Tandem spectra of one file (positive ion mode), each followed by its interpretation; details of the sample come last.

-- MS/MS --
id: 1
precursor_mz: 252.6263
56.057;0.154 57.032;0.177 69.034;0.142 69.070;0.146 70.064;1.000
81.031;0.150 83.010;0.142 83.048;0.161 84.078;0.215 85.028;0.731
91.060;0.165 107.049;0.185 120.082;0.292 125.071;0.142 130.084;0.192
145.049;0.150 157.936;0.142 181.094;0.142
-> Formula: undetermined. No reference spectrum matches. Elutes at 433 s.

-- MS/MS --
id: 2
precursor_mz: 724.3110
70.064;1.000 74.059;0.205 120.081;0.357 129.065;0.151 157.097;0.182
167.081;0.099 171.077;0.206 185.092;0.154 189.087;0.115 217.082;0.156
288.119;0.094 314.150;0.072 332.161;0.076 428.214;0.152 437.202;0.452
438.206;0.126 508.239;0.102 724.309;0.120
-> C31H46N7O13+; most likely C31H45N7O13 as [M+H]+. No structure assigned. A better scan would help confirm this. Estimated probability 0.87. Elutes at 434 s.
Chance of each structure for C31H45N7O13 [M+H]+: CC(NC(=O)C(CC(=O)O)NC(=O)C(N)C(C)O)C(=O)N1CCCC1C(=O)NC(CO)C(=O)NC(Cc1ccccc1)C(=O)NC(CO)C(=O)O (in silico) 16% | not listed 84%
Peak assignments: 70.064 C4H8N+ | 74.059 C3H8NO+ | 120.081 C8H10N+ | 129.065 C5H9N2O2+ | 157.097 C7H13N2O2+ | 167.081 C8H11N2O2+ | 171.077 C7H11N2O3+ | 185.092 C8H13N2O3+ | 189.087 C7H13N2O4+ | 217.082 C8H13N2O5+ | 288.119 C11H18N3O6+ | 314.150 C17H20N3O3+ | 724.309 C31H46N7O13+ (precursor)

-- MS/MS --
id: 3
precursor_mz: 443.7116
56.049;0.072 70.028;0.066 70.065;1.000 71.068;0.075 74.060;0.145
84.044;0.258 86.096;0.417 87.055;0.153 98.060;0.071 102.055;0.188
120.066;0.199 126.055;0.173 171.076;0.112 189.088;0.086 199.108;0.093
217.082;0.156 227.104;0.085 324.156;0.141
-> Low-mass fragments fit 171.076 C7H11N2O3+, 126.055 C6H8NO2+, 120.066 C4H10NO3+, 102.055 C4H8NO2+, 98.060 C5H8NO+, 87.055 C3H7N2O+, 86.096 C5H12N+, 84.044 C4H6NO+, 74.060 C3H8NO+, 70.065 C4H8N+, 70.028 C3H4NO+, 56.049 C3H6N+. Formula: undetermined. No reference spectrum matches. Elutes at 429 s.

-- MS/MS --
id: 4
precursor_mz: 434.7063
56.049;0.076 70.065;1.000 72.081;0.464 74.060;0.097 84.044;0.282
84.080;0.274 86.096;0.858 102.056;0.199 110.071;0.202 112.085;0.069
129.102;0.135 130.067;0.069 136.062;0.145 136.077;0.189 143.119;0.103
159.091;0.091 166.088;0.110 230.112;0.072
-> Low-mass fragments fit 136.062 C5H6N5+, 84.044 C4H6NO+, 74.060 C3H8NO+, 72.081 C4H10N+, 70.065 C4H8N+. Formula: undetermined. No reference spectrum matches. Elutes at 431 s.

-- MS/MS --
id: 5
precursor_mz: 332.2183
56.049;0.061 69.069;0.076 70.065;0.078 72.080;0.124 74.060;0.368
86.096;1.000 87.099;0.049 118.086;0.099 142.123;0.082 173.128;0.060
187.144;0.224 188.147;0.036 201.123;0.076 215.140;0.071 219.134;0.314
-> [M+H]+ of C15H29N3O5; a weak lead is Ile-Thr-Val, CCC(C)C(N)C(=O)NC(C(=O)NC(C(=O)O)C(C)C)C(C)O or something close to it. Likely class: Polypeptides. Estimated probability 0.52. Elutes at 431 s.
Chance of each structure for C15H29N3O5 [M+H]+: Ile-Thr-Val, CCC(C)C(N)C(=O)NC(C(=O)NC(C(=O)O)C(C)C)C(C)O 41% | Leu-Thr-Val, CC(C)CC(N)C(=O)NC(C(=O)NC(C(=O)O)C(C)C)C(C)O 7% | not listed 52%
Peak assignments: 56.049 C3H6N+ | 69.069 C5H9+ | 70.065 C4H8N+ | 72.080 C4H10N+ | 74.060 C3H8NO+ | 86.096 C5H12N+ | 118.086 C5H12NO2+ | 142.123 C8H16NO+ (loss of C7H14N2O4) | 173.128 C8H17N2O2+ (loss of C7H13NO3) | 187.144 C9H19N2O2+ (loss of C6H11NO3) | 201.123 C9H17N2O3+ (loss of C6H13NO2) | 215.140 C10H19N2O3+ (loss of C5H11NO2) | 219.134 C9H19N2O4+ (loss of C6H11NO)

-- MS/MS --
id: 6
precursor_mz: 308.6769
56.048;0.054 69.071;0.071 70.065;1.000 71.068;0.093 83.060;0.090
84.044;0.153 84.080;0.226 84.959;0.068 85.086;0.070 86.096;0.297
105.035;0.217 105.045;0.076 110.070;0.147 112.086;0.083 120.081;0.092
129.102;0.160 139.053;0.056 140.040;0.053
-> Low-mass fragments fit 105.045 C6H5N2+, 86.096 C5H12N+, 83.060 C4H7N2+, 70.065 C4H8N+. Formula: undetermined. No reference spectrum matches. Elutes at 429 s.

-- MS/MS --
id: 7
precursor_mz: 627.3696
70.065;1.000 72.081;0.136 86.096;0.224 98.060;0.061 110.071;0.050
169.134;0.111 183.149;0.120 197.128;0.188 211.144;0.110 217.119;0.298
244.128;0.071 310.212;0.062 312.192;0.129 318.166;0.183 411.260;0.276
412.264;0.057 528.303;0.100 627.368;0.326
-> [M+H]+ of C29H50N6O9; a weak lead is CCC(C)C(NC(=O)C1CCCN1C(=O)C(N)C(C)C)C(=O)NC(C(=O)N1CCCC1C(=O)NC(C(=O)O)C(C)O)C(C)O or something close to it. Likely class: Polypeptides. Estimated probability 0.52. Elutes at 434 s.
Chance of each structure for C29H50N6O9 [M+H]+: CCC(C)C(NC(=O)C1CCCN1C(=O)C(N)C(C)C)C(=O)NC(C(=O)N1CCCC1C(=O)NC(C(=O)O)C(C)O)C(C)O 12% | CC(C)CC(NC(=O)C1CCCN1C(=O)C(N)C(C)C)C(=O)NC(C(=O)N1CCCC1C(=O)NC(C(=O)O)C(C)O)C(C)O (in silico) 3% | not listed 85%
Peak assignments: 70.065 C4H8N+ | 72.081 C4H10N+ | 86.096 C5H12N+ | 98.060 C5H8NO+ | 110.071 C5H8N3+ | 169.134 C9H17N2O+ | 183.149 C10H19N2O+ | 197.128 C10H17N2O2+ | 211.144 C11H19N2O2+ | 244.128 C10H18N3O4+ | 312.192 C15H26N3O4+ | 318.166 C13H24N3O6+ | 528.303 C24H42N5O8+ (loss of C5H9NO) | 627.368 C29H51N6O9+ (precursor)

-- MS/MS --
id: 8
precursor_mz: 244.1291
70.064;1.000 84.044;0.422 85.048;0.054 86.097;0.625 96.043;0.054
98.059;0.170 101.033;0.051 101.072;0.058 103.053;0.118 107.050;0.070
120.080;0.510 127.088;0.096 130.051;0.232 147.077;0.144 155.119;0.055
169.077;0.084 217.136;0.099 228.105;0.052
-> [M+H]+ of C10H17N3O4; a weak lead is Pro-Gln, NC(=O)CCC(NC(=O)C1CCCN1)C(=O)O or something close to it. Likely class: Carboxylic acids and derivatives. Estimated probability 0.57. Elutes at 434 s.
Chance of each structure for C10H17N3O4 [M+H]+: Pro-Gln, NC(=O)CCC(NC(=O)C1CCCN1)C(=O)O 57% | not listed 43%
Peak assignments: 70.064 C4H8N+ (loss of C6H10N2O4) | 84.044 C4H6NO+ (loss of C6H12N2O3) | 86.097 C5H12N+ (loss of C5H6N2O4) | 98.059 C5H8NO+ (loss of C5H10N2O3) | 101.072 C4H9N2O+ (loss of C6H9NO3) | 107.050 C7H7O+ (loss of C3H11N3O3) | 120.080 C8H10N+ (loss of C2H8N2O4) | 147.077 C5H11N2O3+ (loss of C5H7NO)

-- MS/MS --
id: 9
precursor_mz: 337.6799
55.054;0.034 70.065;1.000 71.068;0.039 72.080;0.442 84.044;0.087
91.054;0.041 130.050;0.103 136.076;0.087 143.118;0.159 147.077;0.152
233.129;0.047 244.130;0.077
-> Low-mass fragments fit 136.076 C8H10NO+, 130.050 C5H8NO3+, 84.044 C4H6NO+, 72.080 C4H10N+, 70.065 C4H8N+. Formula: undetermined. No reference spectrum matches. Elutes at 432 s.

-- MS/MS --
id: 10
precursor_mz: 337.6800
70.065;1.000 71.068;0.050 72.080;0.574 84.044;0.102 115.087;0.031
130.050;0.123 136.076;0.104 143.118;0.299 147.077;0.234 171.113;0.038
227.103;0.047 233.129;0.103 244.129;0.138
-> Low-mass fragments fit 136.076 C8H10NO+, 130.050 C5H8NO3+, 84.044 C4H6NO+, 72.080 C4H10N+, 70.065 C4H8N+. Formula: undetermined. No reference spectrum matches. Elutes at 432 s.

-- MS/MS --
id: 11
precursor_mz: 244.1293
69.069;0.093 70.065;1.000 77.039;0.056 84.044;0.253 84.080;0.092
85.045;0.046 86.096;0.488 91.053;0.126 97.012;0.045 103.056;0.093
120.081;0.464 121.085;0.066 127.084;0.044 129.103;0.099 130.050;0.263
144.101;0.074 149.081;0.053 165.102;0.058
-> [M+H]+ of C10H17N3O4; a weak lead is Pro-Gln, NC(=O)CCC(NC(=O)C1CCCN1)C(=O)O or something close to it. Likely class: Carboxylic acids and derivatives. Estimated probability 0.58. Elutes at 433 s.
Chance of each structure for C10H17N3O4 [M+H]+: Pro-Gln, NC(=O)CCC(NC(=O)C1CCCN1)C(=O)O 58% | not listed 42%
Peak assignments: 69.069 C5H9+ (loss of C5H9N3O4) | 70.065 C4H8N+ (loss of C6H10N2O4) | 77.039 C6H5+ (loss of C4H13N3O4) | 84.044 C4H6NO+ (loss of C6H12N2O3) | 84.080 C5H10N+ (loss of C5H8N2O4) | 86.096 C5H12N+ (loss of C5H6N2O4) | 91.053 C7H7+ (loss of C3H11N3O4) | 120.081 C8H10N+ (loss of C2H8N2O4) | 129.103 C6H13N2O+ (loss of C4H5NO3) | 130.050 C5H8NO3+ (loss of C5H10N2O) | 144.101 C7H14NO2+ (loss of C3H4N2O2) | 149.081 C6H13O4+ (loss of C4H5N3) | 165.102 C9H13N2O+ (loss of CH5NO3)

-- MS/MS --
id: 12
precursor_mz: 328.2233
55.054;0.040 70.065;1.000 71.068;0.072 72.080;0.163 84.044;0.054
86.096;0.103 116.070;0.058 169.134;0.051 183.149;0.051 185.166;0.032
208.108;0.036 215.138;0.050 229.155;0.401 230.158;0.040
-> [M+H]+ of C16H29N3O4; a weak lead is Diprotin B, CC(C)CC(NC(=O)C1CCCN1C(=O)C(N)C(C)C)C(=O)O or something close to it. Likely class: Carboxylic acids and derivatives. Estimated probability 0.52. Elutes at 433 s.
Chance of each structure for C16H29N3O4 [M+H]+: Diprotin B, CC(C)CC(NC(=O)C1CCCN1C(=O)C(N)C(C)C)C(=O)O 30% | CCC(C)C(NC(=O)C1CCCN1C(=O)C(N)C(C)C)C(=O)O 11% | not listed 59%
Peak assignments: 55.054 C4H7+ | 70.065 C4H8N+ | 72.080 C4H10N+ | 84.044 C4H6NO+ | 86.096 C5H12N+ | 116.070 C5H10NO2+ | 169.134 C9H17N2O+ (loss of C7H13NO3) | 183.149 C10H19N2O+ (loss of C6H11NO3) | 215.138 C10H19N2O3+ (loss of C6H11NO) | 229.155 C11H21N2O3+ (loss of C5H9NO)

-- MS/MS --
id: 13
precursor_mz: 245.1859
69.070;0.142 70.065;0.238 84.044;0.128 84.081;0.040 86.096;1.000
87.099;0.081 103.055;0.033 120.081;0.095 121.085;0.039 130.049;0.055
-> [M+H]+ of C12H24N2O3; a weak lead is H-Leu-Ile-OH, CCC(C)C(NC(=O)C(N)CC(C)C)C(=O)O or something close to it. Likely class: Carboxylic acids and derivatives. Estimated probability 0.55. Elutes at 431 s.
Peak assignments: 69.070 C5H9+ (loss of C7H16N2O3) | 70.065 C4H8N+ (loss of C8H17NO3) | 84.044 C4H6NO+ (loss of C8H19NO2) | 86.096 C5H12N+ (loss of C7H13NO3) | 120.081 C8H10N+ (loss of C4H15NO3) | 130.049 C5H8NO3+ (loss of C7H17N)

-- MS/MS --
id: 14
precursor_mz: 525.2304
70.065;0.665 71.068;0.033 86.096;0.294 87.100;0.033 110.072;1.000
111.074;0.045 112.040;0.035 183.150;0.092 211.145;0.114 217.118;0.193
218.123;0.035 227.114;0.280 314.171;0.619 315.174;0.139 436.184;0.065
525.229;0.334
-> C22H33N6O9+; most likely C22H32N6O9 as [M+H]+. No structure assigned. Estimated probability 0.77. Elutes at 434 s.
Peak assignments: 70.065 C4H8N+ | 86.096 C5H12N+ | 110.072 C5H8N3+ | 183.150 C10H19N2O+ | 211.145 C11H19N2O2+ | 217.118 C9H17N2O4+ | 227.114 C9H15N4O3+ | 314.171 C14H24N3O5+ | 436.184 C19H26N5O7+ (loss of C3H7NO2) | 525.229 C22H33N6O9+ (precursor)

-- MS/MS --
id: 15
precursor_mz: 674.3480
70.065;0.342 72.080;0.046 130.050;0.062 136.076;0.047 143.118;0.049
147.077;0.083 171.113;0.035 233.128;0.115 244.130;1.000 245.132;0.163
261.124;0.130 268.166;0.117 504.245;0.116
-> [M+H]+ of C32H47N7O9; a weak lead is CC(N)C(=O)NC(C(=O)N1CCCC1C(=O)NC(Cc1ccc(O)cc1)C(=O)N1CCCC1C(=O)NC(CCC(N)=O)C(=O)O)C(C)C or something close to it. Likely class: Carboxylic acids and derivatives. Estimated probability 0.55. Elutes at 434 s.
Chance of each structure for C32H47N7O9 [M+H]+: CC(N)C(=O)NC(C(=O)N1CCCC1C(=O)NC(Cc1ccc(O)cc1)C(=O)N1CCCC1C(=O)NC(CCC(N)=O)C(=O)O)C(C)C 55% | not listed 45%
Peak assignments: 70.065 C4H8N+ | 72.080 C4H10N+ | 130.050 C5H8NO3+ | 136.076 C8H10NO+ | 143.118 C7H15N2O+ | 147.077 C5H11N2O3+ | 233.128 C13H17N2O2+ | 244.130 C10H18N3O4+ | 261.124 C14H17N2O3+ | 268.166 C13H22N3O3+ | 504.245 C24H34N5O7+ (loss of C8H14N2O2)

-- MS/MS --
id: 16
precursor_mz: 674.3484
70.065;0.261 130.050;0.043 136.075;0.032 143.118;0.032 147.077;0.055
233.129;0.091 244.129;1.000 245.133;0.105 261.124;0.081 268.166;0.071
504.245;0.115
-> [M+H]+ of C32H47N7O9; a weak lead is CC(N)C(=O)NC(C(=O)N1CCCC1C(=O)NC(Cc1ccc(O)cc1)C(=O)N1CCCC1C(=O)NC(CCC(N)=O)C(=O)O)C(C)C or something close to it. Likely class: Carboxylic acids and derivatives. Estimated probability 0.55. Elutes at 432 s.
Chance of each structure for C32H47N7O9 [M+H]+: CC(N)C(=O)NC(C(=O)N1CCCC1C(=O)NC(Cc1ccc(O)cc1)C(=O)N1CCCC1C(=O)NC(CCC(N)=O)C(=O)O)C(C)C 55% | not listed 45%
Peak assignments: 70.065 C4H8N+ | 130.050 C5H8NO3+ | 147.077 C5H11N2O3+ | 233.129 C13H17N2O2+ | 244.129 C10H18N3O4+ | 261.124 C14H17N2O3+ | 268.166 C13H22N3O3+ | 504.245 C24H34N5O7+ (loss of C8H14N2O2)

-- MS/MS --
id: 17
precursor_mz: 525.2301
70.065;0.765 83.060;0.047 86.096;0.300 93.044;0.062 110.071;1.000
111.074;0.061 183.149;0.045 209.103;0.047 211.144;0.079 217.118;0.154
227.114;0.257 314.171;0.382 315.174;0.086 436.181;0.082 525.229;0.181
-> C22H33N6O9+; most likely C22H32N6O9 as [M+H]+. No structure assigned. Estimated probability 0.77. Elutes at 435 s.
Peak assignments: 70.065 C4H8N+ | 83.060 C4H7N2+ | 86.096 C5H12N+ | 93.044 C5H5N2+ | 110.071 C5H8N3+ | 183.149 C10H19N2O+ | 211.144 C11H19N2O2+ | 217.118 C9H17N2O4+ | 227.114 C9H15N4O3+ | 314.171 C14H24N3O5+ | 436.181 C19H26N5O7+ (loss of C3H7NO2) | 525.229 C22H33N6O9+ (precursor)

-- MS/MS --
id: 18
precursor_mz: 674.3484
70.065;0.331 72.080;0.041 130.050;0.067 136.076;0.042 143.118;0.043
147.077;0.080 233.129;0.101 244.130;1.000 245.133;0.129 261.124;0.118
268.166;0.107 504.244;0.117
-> [M+H]+ of C32H47N7O9; a weak lead is CC(N)C(=O)NC(C(=O)N1CCCC1C(=O)NC(Cc1ccc(O)cc1)C(=O)N1CCCC1C(=O)NC(CCC(N)=O)C(=O)O)C(C)C or something close to it. Likely class: Carboxylic acids and derivatives. Estimated probability 0.55. Elutes at 433 s.
Chance of each structure for C32H47N7O9 [M+H]+: CC(N)C(=O)NC(C(=O)N1CCCC1C(=O)NC(Cc1ccc(O)cc1)C(=O)N1CCCC1C(=O)NC(CCC(N)=O)C(=O)O)C(C)C 55% | not listed 45%
Peak assignments: 70.065 C4H8N+ | 72.080 C4H10N+ | 130.050 C5H8NO3+ | 136.076 C8H10NO+ | 143.118 C7H15N2O+ | 147.077 C5H11N2O3+ | 233.129 C13H17N2O2+ | 244.130 C10H18N3O4+ | 261.124 C14H17N2O3+ | 268.166 C13H22N3O3+ | 504.244 C24H34N5O7+ (loss of C8H14N2O2)

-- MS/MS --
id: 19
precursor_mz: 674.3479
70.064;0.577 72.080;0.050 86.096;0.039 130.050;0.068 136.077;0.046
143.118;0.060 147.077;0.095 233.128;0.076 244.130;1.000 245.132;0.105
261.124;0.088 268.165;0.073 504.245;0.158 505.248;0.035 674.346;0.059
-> C30H49N7NaO9+; most likely C30H49N7O9 as [M+Na]+. No structure assigned. This ion alone may not settle the call. Estimated probability 0.87. Elutes at 430 s.
Peak assignments: 70.064 C4H8N+ | 72.080 C4H10N+ | 130.050 C5H8NO3+ | 136.077 C8H10NO+ | 143.118 C7H15N2O+ | 147.077 C5H11N2O3+ | 233.128 C13H17N2O2+ | 261.124 C14H17N2O3+ | 268.165 C13H22N3O3+ | 674.346 C30H49N7NaO9+ (precursor)

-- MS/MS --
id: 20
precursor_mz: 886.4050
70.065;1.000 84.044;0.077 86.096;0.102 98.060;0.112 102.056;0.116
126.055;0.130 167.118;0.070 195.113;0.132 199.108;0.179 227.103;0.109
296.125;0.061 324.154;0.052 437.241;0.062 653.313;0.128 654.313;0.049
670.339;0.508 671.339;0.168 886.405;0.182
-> Low-mass fragments fit 126.055 C6H8NO2+, 98.060 C5H8NO+, 86.096 C5H12N+, 70.065 C4H8N+. Formula: undetermined. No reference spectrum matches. Elutes at 429 s.

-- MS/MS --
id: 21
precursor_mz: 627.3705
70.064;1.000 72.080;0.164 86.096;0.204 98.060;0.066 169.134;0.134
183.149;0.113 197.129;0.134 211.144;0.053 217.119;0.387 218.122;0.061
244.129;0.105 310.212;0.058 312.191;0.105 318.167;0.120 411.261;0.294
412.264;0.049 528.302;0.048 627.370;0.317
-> [M+H]+ of C29H50N6O9; a weak lead is CCC(C)C(NC(=O)C1CCCN1C(=O)C(N)C(C)C)C(=O)NC(C(=O)N1CCCC1C(=O)NC(C(=O)O)C(C)O)C(C)O or something close to it. Likely class: Polypeptides. Estimated probability 0.52. Elutes at 435 s.
Chance of each structure for C29H50N6O9 [M+H]+: CCC(C)C(NC(=O)C1CCCN1C(=O)C(N)C(C)C)C(=O)NC(C(=O)N1CCCC1C(=O)NC(C(=O)O)C(C)O)C(C)O 12% | CC(C)CC(NC(=O)C1CCCN1C(=O)C(N)C(C)C)C(=O)NC(C(=O)N1CCCC1C(=O)NC(C(=O)O)C(C)O)C(C)O (in silico) 3% | not listed 85%
Peak assignments: 70.064 C4H8N+ | 72.080 C4H10N+ | 86.096 C5H12N+ | 98.060 C5H8NO+ | 169.134 C9H17N2O+ | 183.149 C10H19N2O+ | 197.129 C10H17N2O2+ | 211.144 C11H19N2O2+ | 217.119 C9H17N2O4+ | 244.129 C10H18N3O4+ | 310.212 C16H28N3O3+ | 312.191 C15H26N3O4+ | 318.167 C13H24N3O6+ | 411.261 C20H35N4O5+ | 528.302 C24H42N5O8+ (loss of C5H9NO) | 627.370 C29H51N6O9+ (precursor)

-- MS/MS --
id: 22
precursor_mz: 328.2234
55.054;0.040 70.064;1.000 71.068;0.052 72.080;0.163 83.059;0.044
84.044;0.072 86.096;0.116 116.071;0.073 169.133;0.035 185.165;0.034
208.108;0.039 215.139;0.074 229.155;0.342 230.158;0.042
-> [M+H]+ of C16H29N3O4; a weak lead is CCC(C)C(NC(=O)C1CCCN1C(=O)C(N)C(C)C)C(=O)O or something close to it. Estimated probability 0.52. Elutes at 433 s.
Chance of each structure for C16H29N3O4 [M+H]+: Ile-Pro-Val, CCC(C)C(N)C(=O)N1CCCC1C(=O)NC(C(=O)O)C(C)C 28% | Leu-Pro-Val, CC(C)CC(N)C(=O)N1CCCC1C(=O)NC(C(=O)O)C(C)C 10% | CCC(C)C(NC(=O)C1CCCN1C(=O)C(N)C(C)C)C(=O)O 3% | not listed 59%
Peak assignments: 70.064 C4H8N+ | 72.080 C4H10N+ | 84.044 C4H6NO+ | 86.096 C5H12N+ | 116.071 C5H10NO2+ | 215.139 C10H19N2O3+ (loss of C6H11NO) | 229.155 C11H21N2O3+ (loss of C5H9NO)

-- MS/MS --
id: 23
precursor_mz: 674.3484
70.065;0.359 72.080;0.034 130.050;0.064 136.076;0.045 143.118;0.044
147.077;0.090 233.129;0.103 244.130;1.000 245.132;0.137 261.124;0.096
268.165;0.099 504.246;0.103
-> [M+H]+ of C32H47N7O9; a weak lead is CC(N)C(=O)NC(C(=O)N1CCCC1C(=O)NC(Cc1ccc(O)cc1)C(=O)N1CCCC1C(=O)NC(CCC(N)=O)C(=O)O)C(C)C or something close to it. Likely class: Carboxylic acids and derivatives. Estimated probability 0.55. Elutes at 433 s.
Chance of each structure for C32H47N7O9 [M+H]+: CC(N)C(=O)NC(C(=O)N1CCCC1C(=O)NC(Cc1ccc(O)cc1)C(=O)N1CCCC1C(=O)NC(CCC(N)=O)C(=O)O)C(C)C 55% | not listed 45%
Peak assignments: 70.065 C4H8N+ | 130.050 C5H8NO3+ | 136.076 C8H10NO+ | 143.118 C7H15N2O+ | 147.077 C5H11N2O3+ | 233.129 C13H17N2O2+ | 244.130 C10H18N3O4+ | 261.124 C14H17N2O3+ | 268.165 C13H22N3O3+ | 504.246 C24H34N5O7+ (loss of C8H14N2O2)

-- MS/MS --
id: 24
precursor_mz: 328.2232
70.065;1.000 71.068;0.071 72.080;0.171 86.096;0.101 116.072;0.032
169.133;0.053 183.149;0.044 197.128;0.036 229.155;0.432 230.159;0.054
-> [M+H]+ of C16H29N3O4; a weak lead is Diprotin B, CC(C)CC(NC(=O)C1CCCN1C(=O)C(N)C(C)C)C(=O)O or something close to it. Likely class: Carboxylic acids and derivatives. Estimated probability 0.52. Elutes at 434 s.
Chance of each structure for C16H29N3O4 [M+H]+: Diprotin B, CC(C)CC(NC(=O)C1CCCN1C(=O)C(N)C(C)C)C(=O)O 30% | CCC(C)C(NC(=O)C1CCCN1C(=O)C(N)C(C)C)C(=O)O 11% | not listed 59%
Peak assignments: 70.065 C4H8N+ | 72.080 C4H10N+ | 86.096 C5H12N+ | 169.133 C9H17N2O+ (loss of C7H13NO3) | 183.149 C10H19N2O+ (loss of C6H11NO3) | 229.155 C11H21N2O3+ (loss of C5H9NO)

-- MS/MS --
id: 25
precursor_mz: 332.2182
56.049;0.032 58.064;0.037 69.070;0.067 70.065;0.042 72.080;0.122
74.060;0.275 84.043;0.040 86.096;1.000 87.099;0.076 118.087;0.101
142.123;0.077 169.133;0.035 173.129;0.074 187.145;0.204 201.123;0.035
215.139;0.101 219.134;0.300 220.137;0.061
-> [M+H]+ of C15H29N3O5; a weak lead is Ile-Thr-Val, CCC(C)C(N)C(=O)NC(C(=O)NC(C(=O)O)C(C)C)C(C)O or something close to it. Likely class: Polypeptides. Estimated probability 0.52. Elutes at 432 s.
Chance of each structure for C15H29N3O5 [M+H]+: Ile-Thr-Val, CCC(C)C(N)C(=O)NC(C(=O)NC(C(=O)O)C(C)C)C(C)O 41% | Leu-Thr-Val, CC(C)CC(N)C(=O)NC(C(=O)NC(C(=O)O)C(C)C)C(C)O 7% | not listed 52%
Peak assignments: 69.070 C5H9+ | 70.065 C4H8N+ | 72.080 C4H10N+ | 74.060 C3H8NO+ | 86.096 C5H12N+ | 118.087 C5H12NO2+ | 142.123 C8H16NO+ (loss of C7H14N2O4) | 173.129 C8H17N2O2+ (loss of C7H13NO3) | 187.145 C9H19N2O2+ (loss of C6H11NO3) | 215.139 C10H19N2O3+ (loss of C5H11NO2) | 219.134 C9H19N2O4+ (loss of C6H11NO)

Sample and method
Organism or sample type: Pseudomonas aeruginosa
Mass spectrometer: timsTOF Pro
Material: bacterial cell pellet
Method: reversed-phase C18 LC-MS, ESI positive, timsTOF Pro
Extract: methanol
Strain: isolate ESP083
Medium: LB medium
Time: grown to OD600 about 2
Data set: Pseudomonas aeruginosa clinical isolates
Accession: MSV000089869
